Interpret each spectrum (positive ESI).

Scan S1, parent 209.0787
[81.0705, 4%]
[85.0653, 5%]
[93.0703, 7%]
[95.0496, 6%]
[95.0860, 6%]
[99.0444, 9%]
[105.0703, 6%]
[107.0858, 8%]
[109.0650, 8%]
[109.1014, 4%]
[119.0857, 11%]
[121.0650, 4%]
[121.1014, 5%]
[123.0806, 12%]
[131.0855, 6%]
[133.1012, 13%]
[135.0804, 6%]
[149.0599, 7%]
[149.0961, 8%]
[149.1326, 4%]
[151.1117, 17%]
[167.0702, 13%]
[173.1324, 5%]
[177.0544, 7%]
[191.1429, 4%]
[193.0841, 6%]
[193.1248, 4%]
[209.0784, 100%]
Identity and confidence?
By mass alone: 109.1014 C8H13+, 109.0650 C7H9O+, 107.0858 C8H11+, 99.0444 C5H7O2+, 95.0860 C7H11+, 95.0496 C6H7O+, 93.0703 C7H9+, 85.0653 C5H9O+, 81.0705 C6H9+. Elutes at 2.1 min.

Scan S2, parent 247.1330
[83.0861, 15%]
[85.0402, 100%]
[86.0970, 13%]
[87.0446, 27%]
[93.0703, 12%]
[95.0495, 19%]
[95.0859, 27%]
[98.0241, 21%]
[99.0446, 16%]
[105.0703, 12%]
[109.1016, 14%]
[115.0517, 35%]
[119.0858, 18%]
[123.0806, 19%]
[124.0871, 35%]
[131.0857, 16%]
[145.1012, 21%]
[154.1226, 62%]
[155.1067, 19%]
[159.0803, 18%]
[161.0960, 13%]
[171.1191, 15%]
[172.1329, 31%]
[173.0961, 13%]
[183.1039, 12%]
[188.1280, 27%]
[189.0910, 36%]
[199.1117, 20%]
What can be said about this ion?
By mass alone: 145.1012 C11H13+, 131.0857 C10H11+, 119.0858 C9H11+, 109.1016 C8H13+, 105.0703 C8H9+, 99.0446 C5H7O2+, 95.0859 C7H11+, 95.0495 C6H7O+, 93.0703 C7H9+, 87.0446 C4H7O2+, 86.0970 C5H12N+, 85.0402 C3H5N2O+, 83.0861 C6H11+. Elutes at 2.2 min.

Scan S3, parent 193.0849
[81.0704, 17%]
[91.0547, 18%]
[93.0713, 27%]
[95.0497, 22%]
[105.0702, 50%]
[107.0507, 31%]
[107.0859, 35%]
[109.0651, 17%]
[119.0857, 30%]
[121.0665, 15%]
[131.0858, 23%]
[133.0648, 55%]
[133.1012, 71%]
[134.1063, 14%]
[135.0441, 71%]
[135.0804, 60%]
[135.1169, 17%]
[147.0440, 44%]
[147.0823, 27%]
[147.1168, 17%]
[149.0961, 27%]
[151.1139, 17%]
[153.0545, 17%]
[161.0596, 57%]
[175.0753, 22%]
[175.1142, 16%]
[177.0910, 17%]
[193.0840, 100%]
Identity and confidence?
Precursor loses CH4O to 161.0596, C2H6O to 147.0440, C2H4O2 to 133.0648, C2H2O3 to 119.0857. By mass alone: 133.1012 C10H13+, 131.0858 C10H11+, 119.0857 C9H11+, 109.0651 C7H9O+, 107.0859 C8H11+, 105.0702 C8H9+, 95.0497 C6H7O+, 91.0547 C7H7+, 81.0704 C6H9+. Elutes at 2.2 min.

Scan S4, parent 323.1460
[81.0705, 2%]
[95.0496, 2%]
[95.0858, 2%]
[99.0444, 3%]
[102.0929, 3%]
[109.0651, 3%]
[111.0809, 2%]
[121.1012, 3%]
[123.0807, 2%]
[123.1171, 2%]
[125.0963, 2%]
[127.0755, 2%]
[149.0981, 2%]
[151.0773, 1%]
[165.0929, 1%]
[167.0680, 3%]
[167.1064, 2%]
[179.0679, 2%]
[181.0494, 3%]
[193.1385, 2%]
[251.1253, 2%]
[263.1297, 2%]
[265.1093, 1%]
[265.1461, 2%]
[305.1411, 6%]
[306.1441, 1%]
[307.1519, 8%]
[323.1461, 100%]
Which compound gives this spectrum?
By mass alone: 123.1171 C9H15+, 123.0807 C8H11O+, 121.1012 C9H13+, 111.0809 C7H11O+, 109.0651 C7H9O+, 99.0444 C5H7O2+, 95.0858 C7H11+, 95.0496 C6H7O+, 81.0705 C6H9+. Elutes at 2.2 min.

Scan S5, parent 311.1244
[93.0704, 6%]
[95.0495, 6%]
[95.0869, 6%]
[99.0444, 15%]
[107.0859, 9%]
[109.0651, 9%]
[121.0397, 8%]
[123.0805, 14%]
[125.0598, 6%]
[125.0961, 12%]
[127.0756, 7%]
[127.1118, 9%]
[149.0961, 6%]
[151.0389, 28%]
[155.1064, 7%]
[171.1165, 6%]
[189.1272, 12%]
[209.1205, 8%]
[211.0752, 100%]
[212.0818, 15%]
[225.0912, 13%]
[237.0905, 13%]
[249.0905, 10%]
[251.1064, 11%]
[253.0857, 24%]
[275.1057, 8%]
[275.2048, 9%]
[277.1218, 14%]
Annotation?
By mass alone: 171.1165 C13H15+, 127.0756 C7H11O2+, 109.0651 C7H9O+, 107.0859 C8H11+, 99.0444 C5H7O2+, 95.0495 C6H7O+, 93.0704 C7H9+. Formula candidates: C17H20NaO4+ 0.09. Elutes at 2.2 min.

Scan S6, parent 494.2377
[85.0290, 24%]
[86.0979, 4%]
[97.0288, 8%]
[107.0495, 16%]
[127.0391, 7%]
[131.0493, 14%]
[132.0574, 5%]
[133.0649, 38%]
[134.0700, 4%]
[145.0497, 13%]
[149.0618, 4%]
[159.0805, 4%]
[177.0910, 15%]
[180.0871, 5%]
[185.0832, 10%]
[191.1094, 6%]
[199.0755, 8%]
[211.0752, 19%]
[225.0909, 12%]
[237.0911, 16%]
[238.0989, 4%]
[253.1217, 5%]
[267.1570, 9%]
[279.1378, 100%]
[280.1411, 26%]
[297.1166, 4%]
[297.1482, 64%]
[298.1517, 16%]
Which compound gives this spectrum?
C25H36NO9+; most likely C25H32O9 as [M+NH4]+. No structure assigned. (p = 0.96). Elutes at 2.2 min.
Assigned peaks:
- 85.0290 C4H5O2+
- 97.0288 C5H5O2+
- 107.0495 C7H7O+
- 127.0391 C6H7O3+
- 131.0493 C9H7O+
- 133.0649 C9H9O+
- 145.0497 C6H9O4+
- 159.0805 C11H11O+
- 177.0910 C11H13O2+
- 180.0871 C6H14NO5+
- 199.0755 C13H11O2+
- 211.0752 C14H11O2+
- 225.0909 C15H13O2+
- 237.0911 C16H13O2+
- 253.1217 C17H17O2+
- 297.1166 C11H21O9+
- 297.1482 C19H21O3+

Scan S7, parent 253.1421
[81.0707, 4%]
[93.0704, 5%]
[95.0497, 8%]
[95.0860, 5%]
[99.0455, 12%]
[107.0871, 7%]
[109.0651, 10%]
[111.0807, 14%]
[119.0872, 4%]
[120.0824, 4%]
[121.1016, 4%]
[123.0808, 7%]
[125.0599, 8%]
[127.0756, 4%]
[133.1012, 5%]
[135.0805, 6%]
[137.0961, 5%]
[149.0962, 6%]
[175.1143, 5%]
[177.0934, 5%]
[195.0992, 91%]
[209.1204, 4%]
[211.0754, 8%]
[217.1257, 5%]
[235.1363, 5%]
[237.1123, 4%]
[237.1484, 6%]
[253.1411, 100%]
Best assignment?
By mass alone: 133.1012 C10H13+, 125.0599 C7H9O2+, 123.0808 C8H11O+, 111.0807 C7H11O+, 109.0651 C7H9O+, 95.0860 C7H11+, 95.0497 C6H7O+, 93.0704 C7H9+. Elutes at 2.3 min.

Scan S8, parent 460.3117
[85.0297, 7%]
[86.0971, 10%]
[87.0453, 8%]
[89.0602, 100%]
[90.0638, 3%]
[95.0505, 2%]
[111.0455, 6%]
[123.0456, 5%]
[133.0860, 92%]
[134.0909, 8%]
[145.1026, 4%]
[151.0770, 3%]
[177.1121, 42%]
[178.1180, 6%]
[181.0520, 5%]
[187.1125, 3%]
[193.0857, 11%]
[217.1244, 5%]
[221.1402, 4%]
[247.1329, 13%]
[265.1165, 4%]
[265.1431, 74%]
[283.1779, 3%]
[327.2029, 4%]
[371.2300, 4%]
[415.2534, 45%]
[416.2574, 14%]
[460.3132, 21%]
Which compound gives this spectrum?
C20H46NO10+; most likely C20H42O10 as [M+NH4]+. No structure assigned. (p = 0.85). Elutes at 2.2 min.
Ranked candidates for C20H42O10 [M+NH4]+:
- PEG-10EO, CCOCCOCCOCCOCCOCCOCCOCCOCCOCCO (0.16)
- CCC(O)COCCOCCOCCOCCOCCOCCOCCOCCO (0.06)
- other (0.78)
Assigned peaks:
- 89.0602 C4H9O2+
- 133.0860 C6H13O3+
- 177.1121 C8H17O4+
- 193.0857 C11H13O3+
- 247.1329 C15H19O3+
- 327.2029 C14H31O8+
- 415.2534 C18H39O10+ (loss of C2H7N)
- 460.3132 precursor

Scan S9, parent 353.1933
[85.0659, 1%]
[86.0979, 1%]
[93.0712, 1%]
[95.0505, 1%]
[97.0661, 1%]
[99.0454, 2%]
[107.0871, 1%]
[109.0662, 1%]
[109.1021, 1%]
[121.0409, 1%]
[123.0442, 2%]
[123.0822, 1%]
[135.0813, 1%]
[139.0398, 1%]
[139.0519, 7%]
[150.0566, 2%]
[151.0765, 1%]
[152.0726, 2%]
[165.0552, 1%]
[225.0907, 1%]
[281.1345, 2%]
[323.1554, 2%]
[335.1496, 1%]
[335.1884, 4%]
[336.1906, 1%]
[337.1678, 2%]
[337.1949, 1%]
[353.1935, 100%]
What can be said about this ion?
By mass alone: 139.0398 C7H7O3+, 135.0813 C9H11O+, 109.1021 C8H13+. Elutes at 2.2 min.

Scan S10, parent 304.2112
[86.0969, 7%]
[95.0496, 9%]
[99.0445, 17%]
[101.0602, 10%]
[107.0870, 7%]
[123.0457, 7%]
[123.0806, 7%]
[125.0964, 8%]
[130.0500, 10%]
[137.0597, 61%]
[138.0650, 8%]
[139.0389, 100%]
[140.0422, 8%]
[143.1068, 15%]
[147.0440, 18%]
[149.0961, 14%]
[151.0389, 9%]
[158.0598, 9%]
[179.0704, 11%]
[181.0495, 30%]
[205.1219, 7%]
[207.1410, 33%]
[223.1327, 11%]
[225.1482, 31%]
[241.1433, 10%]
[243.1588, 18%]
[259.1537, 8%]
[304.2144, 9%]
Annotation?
Best ion formula, uncertain: C15H30NO5+. This scan alone may not settle the call. (p = 0.71). Elutes at 2.2 min.
Assigned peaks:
- 95.0496 C6H7O+
- 99.0445 C5H7O2+
- 101.0602 C5H9O2+
- 123.0806 C8H11O+
- 125.0964 C8H13O+
- 137.0597 C8H9O2+
- 139.0389 C7H7O3+
- 143.1068 C8H15O2+
- 147.0440 C9H7O2+
- 149.0961 C10H13O+
- 151.0389 C8H7O3+
- 205.1219 C13H17O2+ (loss of C2H13NO3)
- 223.1327 C13H19O3+ (loss of C2H11NO2)
- 225.1482 C13H21O3+ (loss of C2H9NO2)
- 241.1433 C13H21O4+ (loss of C2H9NO)
- 243.1588 C13H23O4+ (loss of C2H7NO)
- 259.1537 C13H23O5+ (loss of C2H7N)
- 304.2144 precursor

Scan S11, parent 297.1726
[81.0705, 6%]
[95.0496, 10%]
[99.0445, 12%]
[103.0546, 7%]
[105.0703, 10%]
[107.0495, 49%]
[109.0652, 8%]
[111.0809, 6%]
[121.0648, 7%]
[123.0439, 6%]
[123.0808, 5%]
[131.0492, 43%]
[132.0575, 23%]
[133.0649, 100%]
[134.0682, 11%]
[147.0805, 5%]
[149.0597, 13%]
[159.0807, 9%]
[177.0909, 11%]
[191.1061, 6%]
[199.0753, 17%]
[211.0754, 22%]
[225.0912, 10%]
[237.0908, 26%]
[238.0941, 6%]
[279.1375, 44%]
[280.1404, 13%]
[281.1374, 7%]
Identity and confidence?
By mass alone: 123.0808 C8H11O+, 111.0809 C7H11O+, 109.0652 C7H9O+, 107.0495 C7H7O+, 105.0703 C8H9+, 103.0546 C8H7+, 95.0496 C6H7O+, 81.0705 C6H9+. Formula candidates: C16H26ClN2O+ 0.17. Elutes at 2.2 min.

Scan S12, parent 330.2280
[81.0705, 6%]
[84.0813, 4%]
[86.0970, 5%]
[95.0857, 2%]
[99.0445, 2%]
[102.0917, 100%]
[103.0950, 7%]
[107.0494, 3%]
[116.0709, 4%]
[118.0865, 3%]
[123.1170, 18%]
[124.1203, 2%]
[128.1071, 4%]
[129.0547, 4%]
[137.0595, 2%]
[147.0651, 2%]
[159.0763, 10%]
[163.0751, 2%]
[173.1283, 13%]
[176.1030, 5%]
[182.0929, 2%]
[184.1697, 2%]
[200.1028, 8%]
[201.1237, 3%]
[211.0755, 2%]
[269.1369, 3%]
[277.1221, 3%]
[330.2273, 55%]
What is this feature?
C17H32NO5+; most likely C17H31NO5 as [M+H]+. No structure assigned. (p = 0.86). Elutes at 2.2 min.
Ranked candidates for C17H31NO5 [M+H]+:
- CCOC(=O)CCC(=O)OC1CC(C)(C)N(CCO)C(C)(C)C1 (in silico) (0.20)
- CCOC(=O)CCC(=O)OC(C)N1C(C)(C)CC(O)CC1(C)C (0.03)
- other (0.77)
Assigned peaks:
- 81.0705 C6H9+
- 86.0970 C5H12N+
- 102.0917 C5H12NO+
- 123.1170 C9H15+
- 128.1071 C7H14NO+
- 129.0547 C6H9O3+
- 330.2273 precursor

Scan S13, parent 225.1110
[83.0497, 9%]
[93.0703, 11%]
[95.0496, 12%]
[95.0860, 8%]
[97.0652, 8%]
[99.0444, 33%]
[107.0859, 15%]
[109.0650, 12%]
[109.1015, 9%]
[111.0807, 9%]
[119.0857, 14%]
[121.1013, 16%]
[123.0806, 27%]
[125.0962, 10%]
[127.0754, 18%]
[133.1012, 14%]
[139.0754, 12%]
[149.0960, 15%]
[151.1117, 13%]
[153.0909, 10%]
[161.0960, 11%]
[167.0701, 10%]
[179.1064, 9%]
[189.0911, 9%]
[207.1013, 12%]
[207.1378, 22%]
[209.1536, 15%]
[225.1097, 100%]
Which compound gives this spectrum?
Precursor loses H2O to 207.1013, 2 H2O to 189.0911, CH2O2 + H2O to 161.0960, C2H2O3 to 151.1117. By mass alone: 133.1012 C10H13+, 121.1013 C9H13+, 119.0857 C9H11+, 111.0807 C7H11O+, 109.1015 C8H13+, 109.0650 C7H9O+, 107.0859 C8H11+, 99.0444 C5H7O2+, 97.0652 C6H9O+, 95.0860 C7H11+, 95.0496 C6H7O+, 93.0703 C7H9+, 83.0497 C5H7O+. Elutes at 2.2 min.

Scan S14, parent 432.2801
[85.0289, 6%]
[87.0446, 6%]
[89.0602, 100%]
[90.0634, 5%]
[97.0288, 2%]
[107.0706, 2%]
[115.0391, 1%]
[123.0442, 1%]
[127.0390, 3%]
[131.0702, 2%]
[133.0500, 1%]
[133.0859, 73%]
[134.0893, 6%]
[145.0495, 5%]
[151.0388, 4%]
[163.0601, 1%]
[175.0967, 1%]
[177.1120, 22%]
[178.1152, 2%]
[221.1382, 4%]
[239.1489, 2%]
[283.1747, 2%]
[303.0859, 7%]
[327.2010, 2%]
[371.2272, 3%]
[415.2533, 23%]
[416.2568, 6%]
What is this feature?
Likely Nonaethylene glycol, OCCOCCOCCOCCOCCOCCOCCOCCOCCO (C18H38O10, [M+NH4]+). Likely class: Organooxygen compounds. (p = 0.87). Elutes at 2.1 min.
Ranked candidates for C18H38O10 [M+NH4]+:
- Nonaethylene glycol, OCCOCCOCCOCCOCCOCCOCCOCCOCCO (0.87)
- other (0.13)
Assigned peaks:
- 85.0289 C4H5O2+
- 87.0446 C4H7O2+
- 89.0602 C4H9O2+ (*CCOCCO)
- 133.0859 C6H13O3+ (*CCOCCOCCO)
- 145.0495 C6H9O4+
- 177.1120 C8H17O4+ (*CCOCCOCCOCCO)
- 415.2533 C18H39O10+ (loss of NH3)

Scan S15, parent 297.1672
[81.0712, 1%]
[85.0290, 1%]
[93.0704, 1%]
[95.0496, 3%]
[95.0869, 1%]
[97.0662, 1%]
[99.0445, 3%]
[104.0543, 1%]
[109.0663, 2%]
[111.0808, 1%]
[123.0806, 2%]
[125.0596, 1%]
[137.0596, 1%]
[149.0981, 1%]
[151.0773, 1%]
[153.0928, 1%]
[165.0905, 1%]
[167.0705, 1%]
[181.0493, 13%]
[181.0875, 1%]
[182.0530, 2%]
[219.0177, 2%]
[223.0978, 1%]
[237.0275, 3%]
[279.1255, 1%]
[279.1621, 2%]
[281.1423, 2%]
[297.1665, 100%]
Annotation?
Best ion formula, uncertain: C14H26NaO5+. The call may need more than this one scan. Elutes at 2.1 min.

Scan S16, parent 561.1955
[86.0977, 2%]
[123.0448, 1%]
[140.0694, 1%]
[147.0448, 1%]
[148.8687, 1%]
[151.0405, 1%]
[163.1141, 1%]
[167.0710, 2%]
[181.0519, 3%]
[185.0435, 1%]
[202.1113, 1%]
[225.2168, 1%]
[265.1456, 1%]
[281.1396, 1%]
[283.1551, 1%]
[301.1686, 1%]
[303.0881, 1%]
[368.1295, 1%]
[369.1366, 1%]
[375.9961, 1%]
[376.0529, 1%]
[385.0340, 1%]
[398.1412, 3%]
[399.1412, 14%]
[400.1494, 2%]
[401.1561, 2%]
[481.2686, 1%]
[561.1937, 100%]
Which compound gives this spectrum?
Precursor loses C6H10O5 to 399.1412. By mass alone: 123.0448 C7H7O2+. Elutes at 2.1 min.

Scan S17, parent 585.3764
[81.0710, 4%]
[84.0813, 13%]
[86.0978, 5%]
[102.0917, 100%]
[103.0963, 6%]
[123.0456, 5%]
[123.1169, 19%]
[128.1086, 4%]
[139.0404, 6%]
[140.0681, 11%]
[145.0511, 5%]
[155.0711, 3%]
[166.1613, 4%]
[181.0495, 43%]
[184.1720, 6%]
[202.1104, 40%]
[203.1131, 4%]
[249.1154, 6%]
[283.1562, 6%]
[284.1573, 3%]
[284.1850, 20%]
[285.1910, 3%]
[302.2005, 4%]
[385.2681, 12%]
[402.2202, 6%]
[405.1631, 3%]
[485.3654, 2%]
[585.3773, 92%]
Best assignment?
Best ion formula, uncertain: C30H53N2O9+. (p = 0.69). Elutes at 2.2 min.
Ranked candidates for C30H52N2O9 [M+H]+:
- CC1(C)CC(OC(=O)CCC(=O)OC2CC(C)(C)N(CCOC(=O)CCC(=O)O)C(C)(C)C2)CC(C)(C)N1CCO (in silico) (0.10)
- other (0.90)
Assigned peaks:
- 84.0813 C5H10N+
- 102.0917 C5H12NO+
- 123.1169 C9H15+
- 181.0495 C9H9O4+
- 202.1104 C12H14N2O+•
- 284.1850 C15H26NO4+
- 385.2681 C20H37N2O5+
- 585.3773 precursor

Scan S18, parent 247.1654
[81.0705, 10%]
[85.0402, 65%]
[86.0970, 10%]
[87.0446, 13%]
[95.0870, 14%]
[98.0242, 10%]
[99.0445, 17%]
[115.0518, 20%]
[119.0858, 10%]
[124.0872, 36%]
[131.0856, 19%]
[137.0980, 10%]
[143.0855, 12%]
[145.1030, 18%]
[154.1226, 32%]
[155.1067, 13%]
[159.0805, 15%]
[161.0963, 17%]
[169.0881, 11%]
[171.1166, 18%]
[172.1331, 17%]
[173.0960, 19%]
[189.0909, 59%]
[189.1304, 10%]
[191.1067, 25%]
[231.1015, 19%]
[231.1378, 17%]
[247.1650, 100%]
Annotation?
Possibly a dimer of the ion at 124.0872. Precursor loses C2H5NO2 to 172.1331. By mass alone: 99.0445 C5H7O2+, 87.0446 C4H7O2+, 86.0970 C5H12N+, 85.0402 C3H5N2O+, 81.0705 C6H9+. Elutes at 2.2 min.

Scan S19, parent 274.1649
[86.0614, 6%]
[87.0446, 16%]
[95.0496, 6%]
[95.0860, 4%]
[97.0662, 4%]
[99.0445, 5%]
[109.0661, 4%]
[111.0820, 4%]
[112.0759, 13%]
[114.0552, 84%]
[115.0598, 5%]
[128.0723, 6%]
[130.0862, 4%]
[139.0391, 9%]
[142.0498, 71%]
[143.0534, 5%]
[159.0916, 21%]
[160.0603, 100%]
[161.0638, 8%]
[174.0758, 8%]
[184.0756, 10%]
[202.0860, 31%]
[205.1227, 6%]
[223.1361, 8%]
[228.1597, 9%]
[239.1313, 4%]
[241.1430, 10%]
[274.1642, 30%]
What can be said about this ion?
C13H24NO5+; most likely C13H23NO5 as [M+H]+. No structure assigned. Likely class: Carboxylic acids and derivatives. (p = 0.80). Elutes at 2.1 min.
Assigned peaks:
- 87.0446 C4H7O2+
- 95.0496 C6H7O+
- 95.0860 C7H11+
- 99.0445 C5H7O2+
- 112.0759 C6H10NO+
- 114.0552 C5H8NO2+
- 130.0862 C6H12NO2+
- 139.0391 C7H7O3+
- 142.0498 C6H8NO3+
- 160.0603 C6H10NO4+
- 174.0758 C7H12NO4+
- 228.1597 C12H22NO3+ (loss of CH2O2)
- 274.1642 precursor

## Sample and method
Listed for the study as a whole: Homo sapiens, environmental samples
MS platform: Orbitrap (Q-Exactive)
Study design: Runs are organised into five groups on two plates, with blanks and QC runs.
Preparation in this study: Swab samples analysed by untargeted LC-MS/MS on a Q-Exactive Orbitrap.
Material: swab
